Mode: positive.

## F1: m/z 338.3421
338.3421	1.000 [precursor]
321.3152	0.134 [C22H41O+ loss of NH3]
303.3026	0.063
97.1012	0.060 [C7H13+]
83.0852	0.046 [C6H11+]
111.1175	0.032 [C8H15+]
322.3190	0.032
135.1172	0.030 [C10H15+]
95.0851	0.029 [C7H11+]
149.1320	0.027 [C11H17+]
Annotation: A weak lead: FA 22:1 amide, C22H43NO, [M+H]+. (p = 0.50). RT = 8.3 min

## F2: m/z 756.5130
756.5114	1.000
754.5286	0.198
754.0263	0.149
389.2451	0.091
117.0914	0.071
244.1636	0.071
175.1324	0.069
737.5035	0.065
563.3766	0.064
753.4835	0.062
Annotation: Best ion formula, uncertain: C41H71N3NaO8+. This ion alone may not settle the call. RT = 8.5 min

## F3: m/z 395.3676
395.3679	1.000 [precursor]
145.1015	0.141 [C11H13+]
159.1169	0.141 [C12H15+]
133.1016	0.088 [C10H13+]
147.1163	0.076 [C11H15+]
81.0695	0.064 [C6H9+]
173.1328	0.046 [C13H17+]
95.0861	0.040 [C7H11+]
85.1022	0.039
109.1012	0.038 [C8H13+]
Annotation: Best ion formula, uncertain: C29H47+. (p = 0.88). RT = 8.3 min.
Possible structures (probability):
  Ikshusterol, CCC(CCC(C)C1CCC2C3C(O)C=C4CC(O)CCC4(C)C3CCC12C)C(C)C as [M+H-2H2O]+ (0.19)
  Stigmast-4-ene-3,6-diol, CCC(CCC(C)C1CCC2C3CC(O)C4=CC(O)CCC4(C)C3CCC12C)C(C)C as [M+H-2H2O]+ (0.04)
  CCC(CCC(C)C1CCC2C3C=CC4=CC=CCC4(C)C3CCC12C)C(C)C as [M+H]+ (0.04)
  not listed (0.73)

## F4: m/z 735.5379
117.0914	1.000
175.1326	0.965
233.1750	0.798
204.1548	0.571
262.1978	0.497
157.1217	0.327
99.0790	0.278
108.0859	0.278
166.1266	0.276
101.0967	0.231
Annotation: Fragments with one fitting formula: 117.0914 C6H13O2+. RT = 8.4 min

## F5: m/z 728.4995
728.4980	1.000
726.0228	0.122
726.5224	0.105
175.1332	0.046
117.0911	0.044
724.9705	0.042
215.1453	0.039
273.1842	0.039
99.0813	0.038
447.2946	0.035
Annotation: Fragments with one fitting formula: 117.0911 C6H13O2+. RT = 8.3 min

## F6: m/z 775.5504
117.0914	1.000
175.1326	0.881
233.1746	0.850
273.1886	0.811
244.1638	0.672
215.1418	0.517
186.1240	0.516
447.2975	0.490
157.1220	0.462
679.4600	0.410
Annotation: Fragments with one fitting formula: 157.1220 C9H17O2+, 117.0914 C6H13O2+. RT = 8.5 min

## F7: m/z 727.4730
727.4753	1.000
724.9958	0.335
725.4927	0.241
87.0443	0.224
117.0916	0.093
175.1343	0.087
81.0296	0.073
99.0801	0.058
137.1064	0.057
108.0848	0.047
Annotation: Fragments with one fitting formula: 99.0801 C6H11O+, 87.0443 C4H7O2+. RT = 8.6 min

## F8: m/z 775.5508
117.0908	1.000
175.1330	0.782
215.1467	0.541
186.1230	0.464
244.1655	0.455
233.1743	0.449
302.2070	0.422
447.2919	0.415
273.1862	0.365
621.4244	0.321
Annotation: Fragments with one fitting formula: 117.0908 C6H13O2+. RT = 8.6 min

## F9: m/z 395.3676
395.3675	1.000 [precursor]
145.1015	0.139 [C11H13+]
159.1159	0.136 [C12H15+]
147.1163	0.097 [C11H15+]
133.1001	0.089 [C10H13+]
81.0698	0.081 [C6H9+]
109.1028	0.076
173.1326	0.061 [C13H17+]
241.1947	0.049 [C18H25+]
97.1015	0.043 [C7H13+]
Annotation: Best ion formula, uncertain: C29H47+. Likely class: Steroids and steroid derivatives. (p = 0.88). RT = 8.3 min.
Possible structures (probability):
  Ikshusterol, CCC(CCC(C)C1CCC2C3C(O)C=C4CC(O)CCC4(C)C3CCC12C)C(C)C as [M+H-2H2O]+ (0.19)
  Stigmast-4-ene-3,6-diol, CCC(CCC(C)C1CCC2C3CC(O)C4=CC(O)CCC4(C)C3CCC12C)C(C)C as [M+H-2H2O]+ (0.04)
  CCC(CCC(C)C1CCC2C3C=CC4=CC=CCC4(C)C3CCC12C)C(C)C as [M+H]+ (0.04)
  not listed (0.73)

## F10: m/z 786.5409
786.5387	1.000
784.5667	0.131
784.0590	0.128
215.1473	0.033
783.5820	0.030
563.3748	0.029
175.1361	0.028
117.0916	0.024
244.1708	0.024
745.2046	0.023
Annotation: Best ion formula, uncertain: C46H77NO7P+. A better scan would help confirm this. RT = 8.5 min

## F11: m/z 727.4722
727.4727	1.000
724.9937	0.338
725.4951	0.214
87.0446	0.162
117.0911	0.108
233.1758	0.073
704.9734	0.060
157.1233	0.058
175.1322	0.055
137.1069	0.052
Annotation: Fragments with one fitting formula: 137.1069 C8H13N2+, 117.0911 C6H13O2+. RT = 8.6 min

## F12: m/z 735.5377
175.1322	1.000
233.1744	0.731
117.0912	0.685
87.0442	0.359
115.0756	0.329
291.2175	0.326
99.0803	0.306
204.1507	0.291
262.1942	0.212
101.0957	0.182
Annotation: Fragments with one fitting formula: 117.0912 C6H13O2+, 115.0756 C6H11O2+, 101.0957 C6H13O+, 99.0803 C6H11O+, 87.0442 C4H7O2+. RT = 8.4 min

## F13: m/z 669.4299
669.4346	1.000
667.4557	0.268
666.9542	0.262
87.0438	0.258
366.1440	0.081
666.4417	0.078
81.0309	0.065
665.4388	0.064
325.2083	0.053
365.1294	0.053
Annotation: Fragments with one fitting formula: 87.0438 C4H7O2+. RT = 8.3 min

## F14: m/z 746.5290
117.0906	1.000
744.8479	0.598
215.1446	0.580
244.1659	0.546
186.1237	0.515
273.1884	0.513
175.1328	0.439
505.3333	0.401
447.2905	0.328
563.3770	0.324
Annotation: Fragments with one fitting formula: 117.0906 C6H13O2+. RT = 8.4 min

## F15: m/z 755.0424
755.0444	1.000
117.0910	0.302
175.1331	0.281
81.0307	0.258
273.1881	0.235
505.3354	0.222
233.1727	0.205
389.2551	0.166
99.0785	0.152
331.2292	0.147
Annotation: Fragments with one fitting formula: 117.0910 C6H13O2+. RT = 8.4 min

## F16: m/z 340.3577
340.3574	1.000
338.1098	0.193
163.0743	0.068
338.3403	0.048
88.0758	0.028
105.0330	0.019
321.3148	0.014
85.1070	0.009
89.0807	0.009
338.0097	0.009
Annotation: Best ion formula, uncertain: C22H46NO+. RT = 8.6 min

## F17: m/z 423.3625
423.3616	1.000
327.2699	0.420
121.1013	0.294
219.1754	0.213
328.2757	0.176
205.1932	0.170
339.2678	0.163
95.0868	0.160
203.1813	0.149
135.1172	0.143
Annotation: The ion is C30H47O+. A better scan would help confirm this. RT = 8.4 min

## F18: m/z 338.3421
338.3419	1.000 [precursor]
321.3156	0.166 [C22H41O+ loss of NH3]
303.3054	0.064 [C22H39+ loss of H2O + NH3]
97.1011	0.049 [C7H13+]
83.0858	0.044 [C6H11+]
81.0697	0.035 [C6H9+]
111.1166	0.034 [C8H15+]
322.3190	0.032
128.1061	0.031 [C7H14NO+]
135.1176	0.030 [C10H15+]
Annotation: A weak lead: FA 22:1 amide, C22H43NO, [M+H]+. (p = 0.50). RT = 8.3 min

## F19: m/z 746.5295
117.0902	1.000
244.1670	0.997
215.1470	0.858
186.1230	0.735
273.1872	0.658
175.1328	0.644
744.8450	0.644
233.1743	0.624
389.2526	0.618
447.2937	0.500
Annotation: Not annotated. RT = 8.4 min

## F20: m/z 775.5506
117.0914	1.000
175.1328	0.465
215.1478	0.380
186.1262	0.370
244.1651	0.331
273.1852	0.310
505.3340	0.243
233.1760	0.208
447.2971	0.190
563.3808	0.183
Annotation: Fragments with one fitting formula: 117.0914 C6H13O2+. RT = 8.5 min

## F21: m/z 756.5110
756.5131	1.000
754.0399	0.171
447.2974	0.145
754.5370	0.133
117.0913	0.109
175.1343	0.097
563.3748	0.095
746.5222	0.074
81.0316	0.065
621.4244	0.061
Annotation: Fragments with one fitting formula: 117.0913 C6H13O2+. RT = 8.5 min

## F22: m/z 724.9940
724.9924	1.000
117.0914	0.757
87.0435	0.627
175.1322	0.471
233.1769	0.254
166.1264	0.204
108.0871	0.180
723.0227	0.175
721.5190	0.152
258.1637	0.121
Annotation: Fragments with one fitting formula: 117.0914 C6H13O2+. RT = 8.6 min

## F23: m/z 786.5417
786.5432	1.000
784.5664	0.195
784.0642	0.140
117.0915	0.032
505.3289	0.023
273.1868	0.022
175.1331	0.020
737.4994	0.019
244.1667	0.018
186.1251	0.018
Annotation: Best ion formula, uncertain: C46H77NO7P+. A better scan would help confirm this. RT = 8.5 min

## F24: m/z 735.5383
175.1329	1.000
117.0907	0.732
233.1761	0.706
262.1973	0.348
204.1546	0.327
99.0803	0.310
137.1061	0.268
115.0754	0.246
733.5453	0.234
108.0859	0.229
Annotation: Fragments with one fitting formula: 117.0907 C6H13O2+, 115.0754 C6H11O2+, 99.0803 C6H11O+. RT = 8.4 min

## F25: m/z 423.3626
423.3622	1.000 [precursor]
327.2674	0.523 [C23H35O+ loss of C7H12]
121.1003	0.322 [C9H13+]
205.1975	0.195
339.2686	0.180 [C24H35O+ loss of C6H12]
135.1180	0.162
219.1740	0.157 [C15H23O+]
133.1015	0.128 [C10H13+]
328.2690	0.123
217.1954	0.119 [C16H25+]
Annotation: Likely formula C30H46O ([M+H]+, ion C30H47O+). (p = 0.82). RT = 8.3 min

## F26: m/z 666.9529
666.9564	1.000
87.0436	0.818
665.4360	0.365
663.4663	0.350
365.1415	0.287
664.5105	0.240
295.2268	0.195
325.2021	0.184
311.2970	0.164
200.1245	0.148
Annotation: Fragments with one fitting formula: 87.0436 C4H7O2+. RT = 8.3 min

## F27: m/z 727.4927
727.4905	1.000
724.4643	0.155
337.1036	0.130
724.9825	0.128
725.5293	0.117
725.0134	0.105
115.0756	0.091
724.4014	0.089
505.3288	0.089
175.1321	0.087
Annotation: Fragments with one fitting formula: 115.0756 C6H11O2+. RT = 8.3 min

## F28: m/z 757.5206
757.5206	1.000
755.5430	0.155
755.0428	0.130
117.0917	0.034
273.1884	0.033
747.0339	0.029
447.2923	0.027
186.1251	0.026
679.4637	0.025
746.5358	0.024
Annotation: Best ion formula, uncertain: C41H75NO9P+. The selected precursor is its M+1 isotope peak. RT = 8.4 min

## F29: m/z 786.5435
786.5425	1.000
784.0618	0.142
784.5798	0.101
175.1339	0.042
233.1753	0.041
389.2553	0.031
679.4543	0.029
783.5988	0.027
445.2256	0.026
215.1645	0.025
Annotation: Best ion formula, uncertain: C46H77NO7P+. RT = 8.5 min

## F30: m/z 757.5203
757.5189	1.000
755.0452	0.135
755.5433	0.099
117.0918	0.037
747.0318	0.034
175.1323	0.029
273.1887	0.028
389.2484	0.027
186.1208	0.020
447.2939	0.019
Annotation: Best ion formula, uncertain: C41H75NO9P+. The selected precursor is its M+1 isotope peak. RT = 8.4 min

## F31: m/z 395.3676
395.3681	1.000 [precursor]
145.1009	0.154 [C11H13+]
159.1167	0.120 [C12H15+]
133.1014	0.101 [C10H13+]
81.0693	0.082 [C6H9+]
147.1163	0.065 [C11H15+]
173.1316	0.047 [C13H17+]
255.2099	0.036 [C19H27+]
131.0854	0.035 [C10H11+]
109.1018	0.034 [C8H13+]
Annotation: Best ion formula, uncertain: C29H47+. Likely class: Steroids and steroid derivatives. (p = 0.88). RT = 8.4 min.
Possible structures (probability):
  Ikshusterol, CCC(CCC(C)C1CCC2C3C(O)C=C4CC(O)CCC4(C)C3CCC12C)C(C)C as [M+H-2H2O]+ (0.19)
  Stigmast-4-ene-3,6-diol, CCC(CCC(C)C1CCC2C3CC(O)C4=CC(O)CCC4(C)C3CCC12C)C(C)C as [M+H-2H2O]+ (0.04)
  CCC(CCC(C)C1CCC2C3C=CC4=CC=CCC4(C)C3CCC12C)C(C)C as [M+H]+ (0.04)
  not listed (0.73)

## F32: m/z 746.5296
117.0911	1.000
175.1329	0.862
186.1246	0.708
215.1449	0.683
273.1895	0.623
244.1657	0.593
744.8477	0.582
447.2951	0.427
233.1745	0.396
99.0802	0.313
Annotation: Fragments with one fitting formula: 117.0911 C6H13O2+, 99.0802 C6H11O+. RT = 8.4 min

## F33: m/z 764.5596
175.1334	1.000 [C9H19O3+]
233.1752	0.701 [C12H25O4+]
117.0919	0.693 [C6H13O2+]
291.2146	0.299
262.1959	0.291
115.0764	0.283
101.0968	0.224 [C6H13O+]
87.0458	0.215
204.1582	0.214
108.0867	0.204
Annotation: Best ion formula, uncertain: C44H79NO7P+. A better scan would help confirm this. (p = 0.73). RT = 8.6 min

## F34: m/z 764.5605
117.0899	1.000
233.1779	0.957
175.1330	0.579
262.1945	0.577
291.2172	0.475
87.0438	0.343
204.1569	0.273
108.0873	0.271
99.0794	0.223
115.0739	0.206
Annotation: Best ion formula, uncertain: C44H79NO7P+. A better scan would help confirm this. RT = 8.5 min

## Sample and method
Source: Homo sapiens
MS platform: maXis
Preparation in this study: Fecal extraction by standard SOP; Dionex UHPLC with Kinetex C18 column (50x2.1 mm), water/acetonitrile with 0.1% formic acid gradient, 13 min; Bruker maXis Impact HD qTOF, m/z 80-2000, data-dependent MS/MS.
Material: feces
Project: Danone fermentation study
Tags: fecal, fermentation, fermented foods
